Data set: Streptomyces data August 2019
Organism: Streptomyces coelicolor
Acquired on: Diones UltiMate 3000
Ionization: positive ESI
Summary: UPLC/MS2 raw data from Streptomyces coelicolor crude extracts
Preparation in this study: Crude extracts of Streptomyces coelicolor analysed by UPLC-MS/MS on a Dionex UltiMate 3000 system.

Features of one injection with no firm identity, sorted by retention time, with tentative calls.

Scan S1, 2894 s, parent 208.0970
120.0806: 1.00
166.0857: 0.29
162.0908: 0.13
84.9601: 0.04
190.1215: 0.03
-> [M+H]+ of C11H13NO3; best candidate, uncertain: N-acetylphenylalanine, CC(=O)NC(Cc1ccccc1)C(=O)O. Class: Carboxylic acids and derivatives.
Chance of each structure for C11H13NO3 [M+H]+: N-acetylphenylalanine, CC(=O)NC(Cc1ccccc1)C(=O)O, p=61% | none of these, p=39%
Peaks: 166.0857 C9H12NO2+ (C2H2O lost) | 162.0908 C10H12NO+ (CH2O2 lost) | 120.0806 C8H10N+ (C3H4O3 lost)

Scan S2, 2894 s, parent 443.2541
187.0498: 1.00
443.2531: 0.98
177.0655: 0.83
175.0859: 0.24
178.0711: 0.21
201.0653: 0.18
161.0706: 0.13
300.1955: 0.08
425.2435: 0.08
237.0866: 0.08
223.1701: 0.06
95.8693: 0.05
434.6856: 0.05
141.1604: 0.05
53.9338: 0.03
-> Ranked ion formulas (unconfirmed): C25H35N2O5+, score 0.68. The first would be C25H34N2O5 as [M+H]+. Assuming C25H35N2O5+: fragments: 425.2435 C25H33N2O4+, 300.1955 C19H26NO2+, 237.0866 C11H13N2O4+, 223.1701 C14H23O2+, 201.0653 C11H9N2O2+, 187.0498 C10H7N2O2+, 177.0655 C9H9N2O2+, 175.0859 C10H11N2O+, 161.0706 C9H9N2O+. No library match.

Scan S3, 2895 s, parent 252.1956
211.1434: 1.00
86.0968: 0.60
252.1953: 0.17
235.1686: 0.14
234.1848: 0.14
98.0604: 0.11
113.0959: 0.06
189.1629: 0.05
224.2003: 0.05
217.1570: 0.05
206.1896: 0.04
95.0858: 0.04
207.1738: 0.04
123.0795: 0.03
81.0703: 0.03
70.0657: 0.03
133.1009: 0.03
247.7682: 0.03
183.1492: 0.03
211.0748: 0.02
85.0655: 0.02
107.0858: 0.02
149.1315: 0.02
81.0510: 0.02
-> Ion formula C15H26NO2+; adduct and structure open.

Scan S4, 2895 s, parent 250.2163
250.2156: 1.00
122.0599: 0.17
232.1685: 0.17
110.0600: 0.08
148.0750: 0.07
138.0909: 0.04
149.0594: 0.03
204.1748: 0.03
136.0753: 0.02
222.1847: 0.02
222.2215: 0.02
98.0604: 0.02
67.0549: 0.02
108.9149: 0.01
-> Tentatively 4-(decylamino)phenol, CCCCCCCCCCNc1ccc(O)cc1 or a related isomer (C16H27NO, [M+H]+).
Chance of each structure for C16H27NO [M+H]+: 4-(decylamino)phenol, CCCCCCCCCCNc1ccc(O)cc1, p=16% | none of these, p=84%
Peaks: 250.2156 precursor | 222.2215 C15H28N+ (CO lost) | 222.1847 C14H24NO+ (C2H4 lost) | 204.1748 C14H22N+ (C2H6O lost) | 138.0909 C8H12NO+ (C8H16 lost) | 136.0753 C8H10NO+ (C8H18 lost) | 122.0599 C7H8NO+ (C9H20 lost) | 110.0600 C6H8NO+ (C10H20 lost) | 98.0604 C5H8NO+ (C11H20 lost) | 67.0549 C5H7+ (C11H21NO lost)

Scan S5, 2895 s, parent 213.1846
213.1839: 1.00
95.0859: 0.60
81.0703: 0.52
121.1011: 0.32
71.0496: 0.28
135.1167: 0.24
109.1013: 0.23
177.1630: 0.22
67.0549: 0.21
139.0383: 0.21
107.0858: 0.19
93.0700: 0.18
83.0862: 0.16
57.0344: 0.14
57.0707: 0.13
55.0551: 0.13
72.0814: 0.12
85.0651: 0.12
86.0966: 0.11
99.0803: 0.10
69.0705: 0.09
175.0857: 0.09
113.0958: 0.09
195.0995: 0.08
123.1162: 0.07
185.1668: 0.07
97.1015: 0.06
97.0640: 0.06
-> Mass differences fit 2 H2O to 177.1630. Fragments with one fitting formula: 123.1162 C9H15+, 109.1013 C8H13+, 97.1015 C7H13+, 95.0859 C7H11+, 85.0651 C5H9O+, 83.0862 C6H11+, 81.0703 C6H9+, 71.0496 C4H7O+, 69.0705 C5H9+, 67.0549 C5H7+, 57.0707 C4H9+, 57.0344 C3H5O+, 55.0551 C4H7+. No formula scored well. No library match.

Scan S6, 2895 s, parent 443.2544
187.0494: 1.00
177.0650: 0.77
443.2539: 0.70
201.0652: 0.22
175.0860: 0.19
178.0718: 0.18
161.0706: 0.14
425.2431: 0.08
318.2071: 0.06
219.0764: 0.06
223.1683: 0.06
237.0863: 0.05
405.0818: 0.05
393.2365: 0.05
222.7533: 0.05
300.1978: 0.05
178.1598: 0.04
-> Ion formula probably C25H35N2O5+. The call may need more than this one scan.
Peaks: 443.2539 precursor | 425.2431 C25H33N2O4+ (H2O lost) | 393.2365 C21H33N2O5+ (C4H2 lost) | 318.2071 C19H28NO3+ (C6H7NO2 lost) | 237.0863 C11H13N2O4+ | 223.1683 C14H23O2+ | 219.0764 C11H11N2O3+ | 201.0652 C11H9N2O2+ | 187.0494 C10H7N2O2+ | 177.0650 C9H9N2O2+ | 175.0860 C10H11N2O+ | 161.0706 C9H9N2O+

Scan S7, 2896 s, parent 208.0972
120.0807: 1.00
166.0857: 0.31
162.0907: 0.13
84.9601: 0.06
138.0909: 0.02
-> [M+H]+ of C11H13NO3; best candidate, uncertain: N-acetylphenylalanine, CC(=O)NC(Cc1ccccc1)C(=O)O.
Chance of each structure for C11H13NO3 [M+H]+: N-acetylphenylalanine, CC(=O)NC(Cc1ccccc1)C(=O)O, p=61% | none of these, p=39%
Peaks: 166.0857 C9H12NO2+ (C2H2O lost) | 162.0907 C10H12NO+ (CH2O2 lost) | 120.0807 C8H10N+ (C3H4O3 lost)

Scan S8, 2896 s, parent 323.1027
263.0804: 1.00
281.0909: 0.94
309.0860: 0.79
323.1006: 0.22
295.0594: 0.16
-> [M+H]+ of C18H14N2O4; best candidate, uncertain: COC(=O)c1cc2c([nH]c3ccccc32)c(-c2ccc(CO)o2)n1.
Chance of each structure for C18H14N2O4 [M+H]+: COC(=O)c1cc2c([nH]c3ccccc32)c(-c2ccc(CO)o2)n1, p=64% | none of these, p=36%
Peaks: 323.1006 precursor | 309.0860 C17H13N2O4+ (CH2 lost) | 281.0909 C16H13N2O3+ (C2H2O lost) | 263.0804 C16H11N2O2+ (C2H4O2 lost)
